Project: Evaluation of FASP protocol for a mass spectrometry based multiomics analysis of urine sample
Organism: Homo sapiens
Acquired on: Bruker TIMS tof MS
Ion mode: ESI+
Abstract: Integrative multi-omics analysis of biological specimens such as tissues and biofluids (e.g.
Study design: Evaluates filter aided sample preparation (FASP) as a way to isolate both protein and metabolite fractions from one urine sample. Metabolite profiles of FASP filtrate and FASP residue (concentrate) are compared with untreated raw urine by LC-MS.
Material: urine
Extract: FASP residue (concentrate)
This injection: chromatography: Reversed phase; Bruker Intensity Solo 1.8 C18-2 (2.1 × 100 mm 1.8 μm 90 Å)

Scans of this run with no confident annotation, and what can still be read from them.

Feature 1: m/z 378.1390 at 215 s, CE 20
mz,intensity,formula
53.0380,13,C4H5+
57.0341,13,C3H5O+
107.0452,13,
121.0657,18,
125.0585,10,C7H9O2+
133.0603,12,
138.9922,13,
149.0591,11,C9H9O2+
154.0729,15,
167.0700,100,C9H11O3+
182.0677,13,
197.0036,11,
241.8587,14,
250.1091,12,
What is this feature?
Best ion formula, uncertain: C15H24NO10+. A better scan would help confirm this.

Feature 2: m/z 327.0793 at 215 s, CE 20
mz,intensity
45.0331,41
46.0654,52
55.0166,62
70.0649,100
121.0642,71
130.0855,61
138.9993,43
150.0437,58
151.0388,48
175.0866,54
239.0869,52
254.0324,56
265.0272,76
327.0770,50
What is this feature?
Small ions: 130.0855 C6H12NO2+, 121.0642 C8H9O+, 70.0649 C4H8N+, 46.0654 C2H8N+, 45.0331 C2H5O+.

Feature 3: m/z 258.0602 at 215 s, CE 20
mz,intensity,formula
41.0383,24,C3H5+
42.0326,8,
42.0409,8,
54.0341,7,C3H4N+
56.0488,16,C3H6N+
57.0334,14,C3H5O+
57.0675,7,
69.0324,9,C4H5O+
70.0638,8,
84.0440,28,C4H6NO+
112.0502,100,
130.0491,21,C5H8NO3+
151.0617,7,
205.0570,8,
What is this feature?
Best ion formula, uncertain: C10H12NO7+. May be an in-source fragment.

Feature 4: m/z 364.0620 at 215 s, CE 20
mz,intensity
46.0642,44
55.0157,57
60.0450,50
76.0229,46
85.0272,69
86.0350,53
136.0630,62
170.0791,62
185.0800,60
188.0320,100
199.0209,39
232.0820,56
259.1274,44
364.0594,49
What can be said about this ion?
Best ion formula, uncertain: C14H15NNaO9+. This ion alone may not settle the call.

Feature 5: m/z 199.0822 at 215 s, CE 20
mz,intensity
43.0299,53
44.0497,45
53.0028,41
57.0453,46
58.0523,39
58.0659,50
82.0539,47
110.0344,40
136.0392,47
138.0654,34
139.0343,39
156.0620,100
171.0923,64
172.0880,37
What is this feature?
Ion formula C7H11N4O3+; adduct and structure open. A better scan would help confirm this.

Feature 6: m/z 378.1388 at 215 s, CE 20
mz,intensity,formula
61.0087,16,
61.0473,14,
71.0887,16,
107.0479,15,C7H7O+
116.0705,15,
121.0645,25,C8H9O+
135.0444,50,C8H7O2+
167.0703,100,C9H11O3+
171.0891,20,
179.0490,15,C13H7O+
182.0662,21,C5H12NO6+
197.0045,16,
199.0692,17,
215.1070,14,
Annotation?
Best ion formula, uncertain: C15H24NO10+. A better scan would help confirm this.

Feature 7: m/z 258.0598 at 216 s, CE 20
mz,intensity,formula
41.0382,46,C3H5+
43.0549,28,C3H7+
45.0350,30,
55.0181,22,C3H3O+
56.0502,50,C3H6N+
61.0276,28,C2H5O2+
69.0336,60,C4H5O+
69.0445,34,
71.0490,26,C4H7O+
84.0441,91,C4H6NO+
93.0325,24,C6H5O+
112.0500,100,
112.0752,25,C6H10NO+
125.0708,28,
Annotation?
Ion formula C10H12NO7+; adduct and structure open. May be an in-source fragment.

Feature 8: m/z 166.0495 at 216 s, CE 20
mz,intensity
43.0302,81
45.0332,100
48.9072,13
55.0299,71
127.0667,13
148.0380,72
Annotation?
Best ion formula, uncertain: C8H8NO3+.

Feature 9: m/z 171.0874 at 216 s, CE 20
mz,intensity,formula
42.0339,70,C2H4N+
43.0298,71,
56.0548,100,
69.0335,32,C4H5O+
83.0607,79,C4H7N2+ (C2H4N2O2 lost)
156.0611,56,
156.0872,36,
What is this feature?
Ion formula C6H11N4O2+; adduct and structure open. Likely class: Diazines. A better scan would help confirm this.

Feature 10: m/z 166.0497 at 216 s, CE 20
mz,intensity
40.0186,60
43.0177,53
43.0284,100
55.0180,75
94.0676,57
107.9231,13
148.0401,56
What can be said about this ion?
Ion formula C8H8NO3+; adduct and structure open. A better scan would help confirm this.

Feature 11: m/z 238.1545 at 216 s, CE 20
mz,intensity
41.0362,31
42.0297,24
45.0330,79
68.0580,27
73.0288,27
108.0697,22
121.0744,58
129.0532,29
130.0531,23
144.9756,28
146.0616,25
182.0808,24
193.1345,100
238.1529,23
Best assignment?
Best ion formula, uncertain: C12H20N3O2+. A better scan would help confirm this.

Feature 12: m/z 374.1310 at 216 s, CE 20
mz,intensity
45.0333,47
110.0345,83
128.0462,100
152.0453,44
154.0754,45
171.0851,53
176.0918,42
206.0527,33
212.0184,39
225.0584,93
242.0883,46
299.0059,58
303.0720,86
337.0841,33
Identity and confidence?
Precursor loses C5H8O4 to 242.0883. Small ions: 110.0345 C4H4N3O+, 45.0333 C2H5O+.

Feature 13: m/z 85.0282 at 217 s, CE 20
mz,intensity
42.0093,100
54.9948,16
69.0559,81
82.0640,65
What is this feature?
Best ion formula, uncertain: C4H5O2+. A better scan would help confirm this. Some main peaks are unassigned, so the spectrum may be mixed.

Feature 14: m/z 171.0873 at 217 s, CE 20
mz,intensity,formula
43.0295,79,
55.0297,10,C2H3N2+
55.0538,49,C4H7+
56.0496,22,C3H6N+
57.0452,100,C2H5N2+
70.0273,7,
83.0595,35,C4H7N2+ (C2H4N2O2 lost)
84.0424,32,
156.0648,59,
Which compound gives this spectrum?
Best ion formula, uncertain: C6H11N4O2+.

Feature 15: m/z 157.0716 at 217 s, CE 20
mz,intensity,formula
42.0345,61,C2H4N+
43.0294,100,
45.0451,66,
55.0282,46,C2H3N2+
56.0126,43,C2H2NO+
57.0330,60,C3H5O+
57.0441,54,C2H5N2+
68.9975,57,C3HO2+ (C2H8N4 lost)
69.0444,66,C3H5N2+ (C2H4N2O2 lost)
69.0587,51,
72.0554,54,
84.0555,61,C3H6N3+ (C2H3NO2 lost)
86.0898,12,
153.8074,11,
What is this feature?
Best ion formula, uncertain: C5H9N4O2+.

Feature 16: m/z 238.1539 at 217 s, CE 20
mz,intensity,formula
41.0372,22,
42.0329,17,C2H4N+
43.0197,20,
46.9951,16,
53.0389,16,C4H5+
58.0367,20,
81.0420,20,
95.0733,20,
121.0364,18,
193.1331,100,C11H17N2O+ (CH3NO lost)
194.1178,16,C11H16NO2+ (CH4N2 lost)
194.1344,36,
220.0846,20,
238.1521,41,C12H20N3O2+ (precursor)
Which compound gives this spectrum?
Best ion formula, uncertain: C12H20N3O2+. A better scan would help confirm this.

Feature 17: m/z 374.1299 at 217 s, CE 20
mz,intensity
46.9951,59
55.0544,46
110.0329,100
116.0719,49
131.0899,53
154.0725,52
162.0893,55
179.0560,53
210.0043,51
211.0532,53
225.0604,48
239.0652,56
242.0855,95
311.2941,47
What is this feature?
Small ions: 55.0544 C4H7+.

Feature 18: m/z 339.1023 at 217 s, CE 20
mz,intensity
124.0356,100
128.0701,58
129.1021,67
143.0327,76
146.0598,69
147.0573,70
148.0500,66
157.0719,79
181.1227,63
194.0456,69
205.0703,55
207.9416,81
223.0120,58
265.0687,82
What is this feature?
Best ion formula, uncertain: C11H19N2O10+. This ion alone may not settle the call.

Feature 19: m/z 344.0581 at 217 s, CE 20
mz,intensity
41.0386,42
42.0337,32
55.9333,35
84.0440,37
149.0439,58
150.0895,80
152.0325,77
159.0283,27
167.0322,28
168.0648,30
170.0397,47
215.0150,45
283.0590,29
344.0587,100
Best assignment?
Ion formula C11H15NNaO10+; adduct and structure open. This ion alone may not settle the call.

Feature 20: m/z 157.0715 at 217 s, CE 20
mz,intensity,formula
43.0291,25,
44.0318,33,
45.0448,100,
53.0138,21,C2HN2+
55.0290,40,C2H3N2+
68.0362,34,
69.0571,23,
72.0564,85,
85.0266,20,
98.0602,27,
140.0392,22,
Annotation?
Ion C5H9N4O2+, likely [M+H]+ of C5H8N4O2; structure open. A better scan would help confirm this.
Candidates for C5H8N4O2 [M+H]+, with the chance of each: 6-amino-2,4-dimethyl-1,2,4-triazine-3,5-dione, Cn1nc(N)c(=O)n(C)c1=O 9%; 5,6-diamino-1-methylpyrimidine-2,4-dione, Cn1c(N)c(N)c(=O)[nH]c1=O 3%; none of these 88%

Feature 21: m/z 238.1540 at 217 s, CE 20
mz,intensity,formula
41.0378,18,C3H5+
45.0336,81,C2H5O+
46.0655,19,C2H8N+
53.0383,19,C4H5+
61.0385,18,
84.0794,29,
86.0964,22,C5H12N+
91.0541,20,C7H7+
97.0285,24,C5H5O2+
109.0760,21,C6H9N2+
149.1050,22,
165.0681,19,
193.1332,100,C11H17N2O+ (CH3NO lost)
238.1534,49,C12H20N3O2+ (precursor)
What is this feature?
Best ion formula, uncertain: C12H20N3O2+.

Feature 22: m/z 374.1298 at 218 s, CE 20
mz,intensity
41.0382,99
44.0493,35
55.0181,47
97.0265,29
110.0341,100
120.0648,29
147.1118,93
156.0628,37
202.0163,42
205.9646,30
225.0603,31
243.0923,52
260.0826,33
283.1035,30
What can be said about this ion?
Small ions: 147.1118 C6H15N2O2+, 120.0648 C4H10NO3+, 110.0341 C4H4N3O+, 55.0181 C3H3O+, 44.0493 C2H6N+, 41.0382 C3H5+.

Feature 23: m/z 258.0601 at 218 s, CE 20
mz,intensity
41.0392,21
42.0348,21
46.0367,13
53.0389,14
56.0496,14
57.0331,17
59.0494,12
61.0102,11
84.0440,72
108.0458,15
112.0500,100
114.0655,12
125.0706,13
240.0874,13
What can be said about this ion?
Ion formula C10H12NO7+; adduct and structure open. May be an in-source fragment.

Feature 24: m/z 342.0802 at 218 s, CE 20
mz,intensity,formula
53.0392,22,C4H5+
55.9345,19,
59.0676,22,
61.0507,19,
87.0426,15,
144.0645,32,C6H10NO3+
148.0391,100,C8H6NO2+
159.0280,13,C6H7O5+
168.0658,14,C8H10NO3+
170.0410,19,
191.1791,13,
215.0152,30,
241.1548,13,
262.0627,13,
What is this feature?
Best ion formula, uncertain: C14H16NO9+.

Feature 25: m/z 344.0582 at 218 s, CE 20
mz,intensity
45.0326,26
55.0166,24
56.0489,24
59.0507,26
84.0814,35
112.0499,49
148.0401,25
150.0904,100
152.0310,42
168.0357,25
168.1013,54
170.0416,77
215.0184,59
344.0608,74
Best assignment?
Small ions: 112.0499 C4H6N3O+, 56.0489 C3H6N+.

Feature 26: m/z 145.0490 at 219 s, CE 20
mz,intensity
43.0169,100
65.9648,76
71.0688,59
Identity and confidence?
Best ion formula, uncertain: C6H9O4+. A better scan would help confirm this.

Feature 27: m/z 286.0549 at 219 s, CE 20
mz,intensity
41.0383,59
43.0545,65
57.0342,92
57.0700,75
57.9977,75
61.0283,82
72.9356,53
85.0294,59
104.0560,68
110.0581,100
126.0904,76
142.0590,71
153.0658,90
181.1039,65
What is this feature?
Small ions: 61.0283 C2H5O2+, 57.0700 C4H9+, 43.0545 C3H7+, 41.0383 C3H5+.

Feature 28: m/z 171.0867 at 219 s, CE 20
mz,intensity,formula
42.0343,45,C2H4N+
43.0299,100,
44.0128,30,CH2NO+
53.0129,26,C2HN2+
56.0370,32,
56.0474,23,
57.0449,11,C2H5N2+
58.0655,22,C3H8N+
78.9142,5,
99.1310,5,
112.0525,13,
139.0385,63,
156.0638,88,C5H8N4O2+•
171.0890,14,C6H11N4O2+ (precursor)
What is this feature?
Ion formula C6H11N4O2+; adduct and structure open. Likely class: Diazines.

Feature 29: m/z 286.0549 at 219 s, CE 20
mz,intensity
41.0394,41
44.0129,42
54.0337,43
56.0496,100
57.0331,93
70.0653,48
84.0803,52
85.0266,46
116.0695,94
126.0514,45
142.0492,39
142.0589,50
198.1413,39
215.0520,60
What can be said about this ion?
Tentative formulas, best first: C11H12NO8+, score 0.75. Top candidate: [M+H]+ of C11H11NO8. Under C11H12NO8+: assigned ions: 142.0492 C6H8NO3+, 70.0653 C4H8N+, 57.0331 C3H5O+, 56.0496 C3H6N+, 54.0337 C3H4N+, 44.0129 CH2NO+.
